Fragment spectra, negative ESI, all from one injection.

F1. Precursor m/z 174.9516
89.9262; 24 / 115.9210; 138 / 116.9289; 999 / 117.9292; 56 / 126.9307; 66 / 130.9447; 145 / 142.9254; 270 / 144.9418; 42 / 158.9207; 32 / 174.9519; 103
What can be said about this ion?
Reads as inorganic or metal-containing ion. (p = 0.80). Retention 750 s. Collision energy 40.

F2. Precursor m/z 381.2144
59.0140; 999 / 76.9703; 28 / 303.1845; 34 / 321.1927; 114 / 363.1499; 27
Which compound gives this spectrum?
Neutral losses: C2H4O2 to 321.1927. Candidate ion formulas, none certain: C17H33O9- (64% of fragment height). Assuming C17H33O9-: peaks explained: 321.1927 C15H29O7-, 59.0140 C2H3O2-. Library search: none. Retention 746 s. Collision energy 40.

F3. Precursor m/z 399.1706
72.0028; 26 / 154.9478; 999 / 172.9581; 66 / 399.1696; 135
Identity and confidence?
Best ion formula, uncertain: C23H22F3N2O-. Another ion of the same compound would help confirm this. Some main peaks are unassigned, so the spectrum may be mixed. Retention 749 s. Collision energy 40.

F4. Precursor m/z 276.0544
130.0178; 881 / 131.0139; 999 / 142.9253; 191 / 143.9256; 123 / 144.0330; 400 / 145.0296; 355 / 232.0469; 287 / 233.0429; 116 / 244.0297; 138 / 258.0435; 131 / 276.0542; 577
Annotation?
Neutral losses: H2O to 258.0435. Candidate ion formulas, none certain: C13H11ClN3O2- (64% of fragment height). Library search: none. Retention 748 s. Collision energy 40.

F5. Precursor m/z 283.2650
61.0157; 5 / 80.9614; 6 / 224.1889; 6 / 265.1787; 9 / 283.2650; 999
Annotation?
The ion is C18H35O2-. Retention 752 s. Collision energy 40.

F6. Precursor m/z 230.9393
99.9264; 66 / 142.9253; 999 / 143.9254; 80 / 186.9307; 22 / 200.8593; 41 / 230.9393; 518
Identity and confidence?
Reads as inorganic or metal-containing ion. (p = 0.80). Retention 751 s. Collision energy 40.

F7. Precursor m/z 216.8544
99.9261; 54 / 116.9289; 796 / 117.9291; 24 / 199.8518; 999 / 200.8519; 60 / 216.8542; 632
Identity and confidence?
Reads as inorganic or metal-containing ion. (p = 0.80). Retention 751 s. Collision energy 40.

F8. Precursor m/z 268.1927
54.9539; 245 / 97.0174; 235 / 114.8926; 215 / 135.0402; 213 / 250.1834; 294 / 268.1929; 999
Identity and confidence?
Best ion formula, uncertain: C15H26NO3-. This scan alone may not settle the call. Retention 746 s. Collision energy 40.

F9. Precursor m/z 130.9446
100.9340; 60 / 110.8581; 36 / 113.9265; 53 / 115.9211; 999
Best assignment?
Reads as inorganic or metal-containing ion. (p = 0.80). Retention 748 s. Collision energy 40.

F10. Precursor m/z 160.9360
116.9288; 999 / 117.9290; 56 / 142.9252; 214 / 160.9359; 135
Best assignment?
Reads as inorganic or metal-containing ion. (p = 0.80). Retention 749 s. Collision energy 40.

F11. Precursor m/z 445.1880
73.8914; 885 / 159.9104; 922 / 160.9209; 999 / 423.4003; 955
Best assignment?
Best ion formula, uncertain: C24H29O8-. Some main peaks are unassigned, so the spectrum may be mixed. Retention 751 s. Collision energy 40.

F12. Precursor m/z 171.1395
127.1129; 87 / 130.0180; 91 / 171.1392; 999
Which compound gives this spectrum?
Best ion formula, uncertain: C10H19O2-. This scan alone may not settle the call. The spectrum may be mixed. Retention 752 s. Collision energy 40.

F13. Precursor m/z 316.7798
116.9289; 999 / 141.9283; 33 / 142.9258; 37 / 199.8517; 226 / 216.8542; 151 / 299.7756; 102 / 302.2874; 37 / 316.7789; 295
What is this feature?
Reads as inorganic or metal-containing ion. (p = 0.80). Retention 748 s. Collision energy 40.

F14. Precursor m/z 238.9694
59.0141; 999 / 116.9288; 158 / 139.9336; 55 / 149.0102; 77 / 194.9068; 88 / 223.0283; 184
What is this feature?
Candidate ion formulas, none certain: C6H7O6S2- (38% of fragment height). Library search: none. Retention 749 s. Collision energy 40.

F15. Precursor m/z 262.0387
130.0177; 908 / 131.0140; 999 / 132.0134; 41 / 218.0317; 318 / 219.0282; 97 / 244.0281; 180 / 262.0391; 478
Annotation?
Reads as metal adduct ion. (p = 0.60). Retention 748 s. Collision energy 40.

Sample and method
Sample origin: Mus musculus
Acquired on: Thermo Q Exactive HF hybrid Orbitrap
Preparation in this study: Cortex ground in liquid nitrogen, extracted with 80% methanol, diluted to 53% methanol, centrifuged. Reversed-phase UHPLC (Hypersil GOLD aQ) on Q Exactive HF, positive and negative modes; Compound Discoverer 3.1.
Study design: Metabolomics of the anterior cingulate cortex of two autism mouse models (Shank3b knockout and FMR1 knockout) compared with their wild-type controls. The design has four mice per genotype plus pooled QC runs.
Sample: strain: C57 (wild-type control for Shank3b); material: anterior cingulate cortex; genotype: wild type; treatment: WT
Project: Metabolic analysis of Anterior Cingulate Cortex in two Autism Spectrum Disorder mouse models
